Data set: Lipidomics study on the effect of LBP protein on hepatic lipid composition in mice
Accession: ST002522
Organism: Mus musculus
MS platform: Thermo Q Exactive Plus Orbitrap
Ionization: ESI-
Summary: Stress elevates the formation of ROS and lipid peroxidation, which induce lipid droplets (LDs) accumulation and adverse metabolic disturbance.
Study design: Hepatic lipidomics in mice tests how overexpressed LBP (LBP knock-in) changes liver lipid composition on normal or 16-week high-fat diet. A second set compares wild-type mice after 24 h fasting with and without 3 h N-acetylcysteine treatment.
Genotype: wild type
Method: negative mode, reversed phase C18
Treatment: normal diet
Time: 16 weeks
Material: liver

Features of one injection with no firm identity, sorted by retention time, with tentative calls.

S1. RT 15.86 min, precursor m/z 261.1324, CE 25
187.0958:1.000 C9H15O4- (loss of C3H6O2)
126.9032:0.608
261.1326:0.472 C12H21O6- (precursor)
125.0953:0.407 C8H13O-
227.9288:0.092
83.0483:0.044
214.9216:0.039
146.0079:0.038
Interpretation: Tentative composition C12H21O6-. This scan alone may not settle the call.

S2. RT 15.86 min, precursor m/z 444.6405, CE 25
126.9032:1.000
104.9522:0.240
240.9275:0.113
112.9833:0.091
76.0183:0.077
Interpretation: Likely inorganic or metal-containing ion. This scan alone may not settle the call.

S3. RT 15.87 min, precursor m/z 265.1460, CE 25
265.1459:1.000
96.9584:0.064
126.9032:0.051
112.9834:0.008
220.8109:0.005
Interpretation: Likely inorganic or metal-containing ion.

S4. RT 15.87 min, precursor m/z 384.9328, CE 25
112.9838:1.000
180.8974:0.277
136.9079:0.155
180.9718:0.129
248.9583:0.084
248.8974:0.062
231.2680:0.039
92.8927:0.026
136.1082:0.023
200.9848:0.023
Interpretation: Likely inorganic or metal-containing ion.

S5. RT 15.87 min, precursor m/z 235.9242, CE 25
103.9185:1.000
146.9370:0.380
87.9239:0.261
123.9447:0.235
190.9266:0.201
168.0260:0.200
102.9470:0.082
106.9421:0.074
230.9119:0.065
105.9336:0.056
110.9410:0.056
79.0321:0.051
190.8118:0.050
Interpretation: Likely inorganic or metal-containing ion.

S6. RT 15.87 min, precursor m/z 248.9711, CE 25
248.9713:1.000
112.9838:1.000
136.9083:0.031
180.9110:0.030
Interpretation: Likely inorganic or metal-containing ion. The spectrum may be mixed.

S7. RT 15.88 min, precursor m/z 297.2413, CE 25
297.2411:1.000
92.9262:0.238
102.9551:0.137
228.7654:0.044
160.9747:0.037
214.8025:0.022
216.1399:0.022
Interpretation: Likely inorganic or metal-containing ion.

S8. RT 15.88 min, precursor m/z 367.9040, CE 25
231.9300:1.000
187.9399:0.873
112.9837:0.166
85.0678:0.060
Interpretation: Likely inorganic or metal-containing ion.

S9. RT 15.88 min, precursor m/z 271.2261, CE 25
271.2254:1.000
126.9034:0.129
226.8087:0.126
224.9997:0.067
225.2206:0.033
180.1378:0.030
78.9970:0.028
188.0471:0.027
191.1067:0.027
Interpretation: The ion is C16H31O3-. This scan alone may not settle the call.

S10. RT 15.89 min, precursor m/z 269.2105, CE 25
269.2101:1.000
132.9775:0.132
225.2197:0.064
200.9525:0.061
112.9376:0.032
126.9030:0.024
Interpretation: The ion is C16H29O3-. This scan alone may not settle the call.

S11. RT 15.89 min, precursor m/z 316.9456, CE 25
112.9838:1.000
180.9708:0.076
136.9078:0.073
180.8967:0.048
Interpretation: Likely inorganic or metal-containing ion.

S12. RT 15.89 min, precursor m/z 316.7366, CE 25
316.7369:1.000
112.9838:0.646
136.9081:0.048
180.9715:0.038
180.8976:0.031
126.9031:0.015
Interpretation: Likely inorganic or metal-containing ion. The spectrum may be mixed.

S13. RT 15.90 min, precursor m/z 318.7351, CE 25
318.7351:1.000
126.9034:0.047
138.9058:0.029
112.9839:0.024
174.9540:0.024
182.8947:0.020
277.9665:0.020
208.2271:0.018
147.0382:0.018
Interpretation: Likely inorganic or metal-containing ion.

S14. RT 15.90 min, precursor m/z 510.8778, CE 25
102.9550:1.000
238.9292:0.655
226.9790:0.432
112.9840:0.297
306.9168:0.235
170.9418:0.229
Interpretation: Likely inorganic or metal-containing ion.

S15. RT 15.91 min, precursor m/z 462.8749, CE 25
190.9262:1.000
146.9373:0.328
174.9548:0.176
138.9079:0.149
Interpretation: Likely inorganic or metal-containing ion.

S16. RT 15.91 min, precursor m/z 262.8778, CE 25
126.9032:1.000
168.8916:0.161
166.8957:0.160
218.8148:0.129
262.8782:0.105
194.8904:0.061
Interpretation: Likely inorganic or metal-containing ion.

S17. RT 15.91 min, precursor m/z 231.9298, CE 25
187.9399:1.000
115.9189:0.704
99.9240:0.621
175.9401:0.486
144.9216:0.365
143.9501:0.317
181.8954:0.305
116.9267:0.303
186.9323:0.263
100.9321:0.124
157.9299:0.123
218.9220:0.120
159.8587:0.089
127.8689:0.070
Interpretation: Likely inorganic or metal-containing ion.

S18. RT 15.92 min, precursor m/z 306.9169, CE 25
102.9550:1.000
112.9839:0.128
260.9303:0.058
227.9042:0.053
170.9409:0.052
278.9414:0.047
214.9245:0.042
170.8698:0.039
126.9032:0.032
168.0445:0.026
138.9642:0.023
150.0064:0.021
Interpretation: Likely inorganic or metal-containing ion.

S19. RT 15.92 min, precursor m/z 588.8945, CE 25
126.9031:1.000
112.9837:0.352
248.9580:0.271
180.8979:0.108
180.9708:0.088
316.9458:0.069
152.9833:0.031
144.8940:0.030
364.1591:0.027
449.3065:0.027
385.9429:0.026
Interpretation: Likely inorganic or metal-containing ion.

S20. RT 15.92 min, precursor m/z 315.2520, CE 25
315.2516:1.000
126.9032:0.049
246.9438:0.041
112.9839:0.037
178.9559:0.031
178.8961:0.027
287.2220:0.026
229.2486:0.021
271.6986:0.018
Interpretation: Tentative composition C18H35O4-. This scan alone may not settle the call.

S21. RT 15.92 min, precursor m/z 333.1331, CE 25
265.1459:1.000 C12H25O4S- (loss of CHNaO2)
112.9837:0.117
227.0349:0.095
128.9991:0.025
111.0675:0.024
83.9750:0.024
227.0119:0.023
224.9667:0.022
Interpretation: Tentative composition C13H26NaO6S-. Another ion of the same compound would help confirm this.

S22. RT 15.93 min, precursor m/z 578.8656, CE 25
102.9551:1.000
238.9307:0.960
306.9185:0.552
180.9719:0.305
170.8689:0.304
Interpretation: Likely inorganic or metal-containing ion.

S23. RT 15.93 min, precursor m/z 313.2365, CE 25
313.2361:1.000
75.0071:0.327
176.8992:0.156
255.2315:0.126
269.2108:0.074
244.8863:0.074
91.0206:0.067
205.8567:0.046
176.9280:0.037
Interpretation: Tentative composition C18H33O4-.

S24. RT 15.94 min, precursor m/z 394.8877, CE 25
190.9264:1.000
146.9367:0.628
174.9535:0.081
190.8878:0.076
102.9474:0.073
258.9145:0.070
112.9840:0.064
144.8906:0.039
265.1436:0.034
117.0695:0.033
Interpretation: Likely inorganic or metal-containing ion.

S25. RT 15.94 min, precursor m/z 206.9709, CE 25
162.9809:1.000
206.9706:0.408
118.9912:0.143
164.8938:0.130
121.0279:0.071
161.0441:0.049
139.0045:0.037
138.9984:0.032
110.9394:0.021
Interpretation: Likely inorganic or metal-containing ion.

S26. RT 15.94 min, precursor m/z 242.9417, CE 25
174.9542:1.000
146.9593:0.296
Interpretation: Likely inorganic or metal-containing ion. This scan alone may not settle the call.

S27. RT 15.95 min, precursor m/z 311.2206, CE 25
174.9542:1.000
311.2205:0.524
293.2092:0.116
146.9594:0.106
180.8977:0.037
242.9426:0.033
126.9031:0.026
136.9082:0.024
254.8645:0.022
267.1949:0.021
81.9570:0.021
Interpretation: Tentative composition C18H31O4-. Some main peaks are unassigned, so the spectrum may be mixed. The spectrum may be mixed.

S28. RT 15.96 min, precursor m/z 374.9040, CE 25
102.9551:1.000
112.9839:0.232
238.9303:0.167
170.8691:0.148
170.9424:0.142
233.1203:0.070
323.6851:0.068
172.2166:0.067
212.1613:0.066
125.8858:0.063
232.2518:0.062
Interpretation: Probably not a sample metabolite as such: salt cluster ion, C5H5O10ClNa5-.

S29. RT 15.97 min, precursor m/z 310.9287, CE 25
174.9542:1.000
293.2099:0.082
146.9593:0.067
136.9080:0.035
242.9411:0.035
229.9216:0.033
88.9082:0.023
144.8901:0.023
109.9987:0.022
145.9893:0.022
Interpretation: Likely inorganic or metal-containing ion.
